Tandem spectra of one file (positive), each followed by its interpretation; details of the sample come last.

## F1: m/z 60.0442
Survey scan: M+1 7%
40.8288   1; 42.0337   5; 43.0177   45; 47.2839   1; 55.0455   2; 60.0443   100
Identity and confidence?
Ion formula C2H6NO+; adduct and structure open. Confidence 1.00. tR 18.7 min. Energy setting: 50.
Peak formulas, by exact mass: 42.0337 C2H4N+; 43.0177 C2H3O+; 60.0443 C2H6NO+ precursor

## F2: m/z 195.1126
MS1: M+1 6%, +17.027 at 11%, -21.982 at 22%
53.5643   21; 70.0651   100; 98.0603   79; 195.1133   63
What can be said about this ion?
Ion formula C10H15N2O2+; adduct and structure open. Confidence 1.00. tR 18.8 min. Energy setting: 50.
Peak formulas, by exact mass: 70.0651 C4H8N+; 98.0603 C5H8NO+; 195.1133 C10H15N2O2+ precursor

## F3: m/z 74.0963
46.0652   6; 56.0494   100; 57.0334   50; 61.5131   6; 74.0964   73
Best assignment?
Ion formula probably C4H12N+. The spectrum may be mixed. tR 18.7 min. Energy setting: 50.

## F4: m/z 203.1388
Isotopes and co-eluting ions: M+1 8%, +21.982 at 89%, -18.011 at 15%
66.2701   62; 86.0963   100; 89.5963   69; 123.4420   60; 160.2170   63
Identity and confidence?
Ion formula C9H19N2O3+; adduct and structure open. A better scan would help confirm this. Some main peaks are unassigned, so the spectrum may be mixed. tR 18.7 min. Energy setting: 50.

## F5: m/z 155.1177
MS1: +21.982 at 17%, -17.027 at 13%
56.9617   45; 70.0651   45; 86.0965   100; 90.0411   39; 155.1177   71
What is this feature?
Ion C8H15N2O+, likely [M+H]+ of C8H14N2O; structure open. Confidence 0.84. tR 18.7 min. Energy setting: 50.
Peak formulas, by exact mass: 70.0651 C4H8N+; 86.0965 C5H12N+; 155.1177 C8H15N2O+ precursor

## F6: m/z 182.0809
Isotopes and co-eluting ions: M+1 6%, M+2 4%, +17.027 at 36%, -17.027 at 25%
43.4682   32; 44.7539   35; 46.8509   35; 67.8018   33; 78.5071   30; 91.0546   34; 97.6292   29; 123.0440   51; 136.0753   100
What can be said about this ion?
Ion C9H12NO3+, likely [M+H]+ of C9H11NO3; structure open. Some main peaks are unassigned, so the spectrum may be mixed. tR 18.7 min. Energy setting: 50.

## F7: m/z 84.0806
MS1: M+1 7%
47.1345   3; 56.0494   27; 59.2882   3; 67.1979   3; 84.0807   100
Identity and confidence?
Ion C5H10N+, likely [M+H]+ of C5H9N; structure open. A better scan would help confirm this. Confidence 0.78. tR 18.8 min. Energy setting: 50.
Peak formulas, by exact mass: 56.0494 C3H6N+; 84.0807 C5H10N+ precursor
Structure candidates for C5H9N [M+H]+, most likely first: 0.13 Pentanenitrile, CCCCC#N; 0.87 none of these

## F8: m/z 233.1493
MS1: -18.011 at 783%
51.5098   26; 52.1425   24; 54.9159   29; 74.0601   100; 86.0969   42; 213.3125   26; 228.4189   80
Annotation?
Ion C10H21N2O4+, likely [M+H]+ of C10H20N2O4; structure open. Some main peaks are unassigned, so the spectrum may be mixed. tR 18.7 min. Energy setting: 50.

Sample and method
Species: Escherichia coli
MS platform: Thermo Orbitrap Exploris 240
Material: culture supernatant
Dose: 4x MIC
Time: 4 h
Strain: clinical isolate
Title: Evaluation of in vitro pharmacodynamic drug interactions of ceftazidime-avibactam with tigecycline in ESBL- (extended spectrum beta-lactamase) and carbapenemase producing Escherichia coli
